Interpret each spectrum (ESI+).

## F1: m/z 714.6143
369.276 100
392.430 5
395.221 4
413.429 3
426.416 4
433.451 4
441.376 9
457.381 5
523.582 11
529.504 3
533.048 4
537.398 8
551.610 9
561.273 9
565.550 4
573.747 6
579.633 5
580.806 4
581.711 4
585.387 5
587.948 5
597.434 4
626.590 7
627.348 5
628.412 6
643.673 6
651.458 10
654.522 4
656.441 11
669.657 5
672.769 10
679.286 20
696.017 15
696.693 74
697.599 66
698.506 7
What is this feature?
Tentatively the lipid CE 22:6 (C49H76O2, [M+NH4]+). It comes off at 4257 s.

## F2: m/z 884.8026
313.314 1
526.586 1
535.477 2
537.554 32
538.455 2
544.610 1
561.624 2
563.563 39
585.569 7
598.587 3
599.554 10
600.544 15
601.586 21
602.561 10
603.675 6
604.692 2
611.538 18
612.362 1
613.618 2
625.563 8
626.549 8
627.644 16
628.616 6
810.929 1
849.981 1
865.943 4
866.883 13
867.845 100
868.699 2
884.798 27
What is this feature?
Best ion formula, uncertain: C57H106NO5+. This scan alone may not settle the call. It comes off at 4264 s.

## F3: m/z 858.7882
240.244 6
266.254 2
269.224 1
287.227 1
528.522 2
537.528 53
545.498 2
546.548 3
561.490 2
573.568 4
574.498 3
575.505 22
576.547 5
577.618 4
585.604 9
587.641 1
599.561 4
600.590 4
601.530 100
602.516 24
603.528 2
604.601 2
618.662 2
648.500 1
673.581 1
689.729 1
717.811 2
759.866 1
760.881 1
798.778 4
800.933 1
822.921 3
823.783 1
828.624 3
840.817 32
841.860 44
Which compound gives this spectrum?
Best ion formula, uncertain: C55H104NO5+. This scan alone may not settle the call. Some main peaks are unassigned, so the spectrum may be mixed. It comes off at 4265 s.

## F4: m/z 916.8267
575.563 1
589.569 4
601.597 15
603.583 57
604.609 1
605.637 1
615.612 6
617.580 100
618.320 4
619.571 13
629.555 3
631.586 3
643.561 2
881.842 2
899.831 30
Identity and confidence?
Best ion formula, uncertain: C58H110NO6+. This scan alone may not settle the call. It comes off at 4267 s.

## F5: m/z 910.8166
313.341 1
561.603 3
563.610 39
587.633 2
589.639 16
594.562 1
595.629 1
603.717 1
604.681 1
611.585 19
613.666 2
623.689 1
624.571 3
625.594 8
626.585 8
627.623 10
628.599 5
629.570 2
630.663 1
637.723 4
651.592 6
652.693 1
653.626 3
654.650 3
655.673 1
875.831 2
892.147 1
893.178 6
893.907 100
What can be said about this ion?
Best ion formula, uncertain: C59H108NO5+. This scan alone may not settle the call. It comes off at 4267 s.

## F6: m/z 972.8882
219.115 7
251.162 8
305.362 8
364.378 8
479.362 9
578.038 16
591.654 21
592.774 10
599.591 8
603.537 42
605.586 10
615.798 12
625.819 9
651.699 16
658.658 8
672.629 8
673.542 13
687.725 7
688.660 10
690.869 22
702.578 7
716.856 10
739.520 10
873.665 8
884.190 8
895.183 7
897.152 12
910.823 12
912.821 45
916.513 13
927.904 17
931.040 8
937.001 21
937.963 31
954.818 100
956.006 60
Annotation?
Best ion formula, uncertain: C62H118NO6+. It comes off at 4268 s.

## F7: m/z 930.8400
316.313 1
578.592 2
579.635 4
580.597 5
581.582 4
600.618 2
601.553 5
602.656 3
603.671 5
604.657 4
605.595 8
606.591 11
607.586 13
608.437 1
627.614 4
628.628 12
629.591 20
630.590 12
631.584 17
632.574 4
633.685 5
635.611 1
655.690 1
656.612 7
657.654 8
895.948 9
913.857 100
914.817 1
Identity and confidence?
Best ion formula, uncertain: C59H112NO6+. This scan alone may not settle the call. Some main peaks are unassigned, so the spectrum may be mixed. It comes off at 4269 s.

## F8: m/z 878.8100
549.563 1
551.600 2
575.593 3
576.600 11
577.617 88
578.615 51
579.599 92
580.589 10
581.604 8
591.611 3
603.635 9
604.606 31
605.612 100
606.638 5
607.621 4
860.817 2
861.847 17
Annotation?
Composition C55H108NO6+; not identified further. This scan alone may not settle the call. It comes off at 4270 s.

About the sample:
Organism: Mus musculus
MS platform: LTQ Orbitrap Velos
Material: lung
Time: 1 days
Method: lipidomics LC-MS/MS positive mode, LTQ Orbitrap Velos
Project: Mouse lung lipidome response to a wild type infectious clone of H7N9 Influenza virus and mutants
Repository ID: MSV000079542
